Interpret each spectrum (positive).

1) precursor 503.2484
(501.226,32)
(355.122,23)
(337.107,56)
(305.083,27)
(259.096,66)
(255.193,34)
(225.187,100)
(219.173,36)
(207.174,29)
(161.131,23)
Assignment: Tentative composition C24H39O11+. Another ion of the same compound would help confirm this. Elutes at 184 s.

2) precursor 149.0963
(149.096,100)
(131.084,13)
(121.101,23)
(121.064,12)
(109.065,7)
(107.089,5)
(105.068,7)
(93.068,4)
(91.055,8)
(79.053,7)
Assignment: The ion is C10H13O+. This scan alone may not settle the call. Elutes at 185 s.

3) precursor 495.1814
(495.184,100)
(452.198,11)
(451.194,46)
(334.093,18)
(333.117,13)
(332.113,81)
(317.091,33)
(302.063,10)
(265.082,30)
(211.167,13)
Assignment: Tentative composition C22H32NaO11+. This scan alone may not settle the call. Elutes at 186 s.

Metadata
Organism or sample type: Citrus sinensis
Instrument: maXis 4G
Preparation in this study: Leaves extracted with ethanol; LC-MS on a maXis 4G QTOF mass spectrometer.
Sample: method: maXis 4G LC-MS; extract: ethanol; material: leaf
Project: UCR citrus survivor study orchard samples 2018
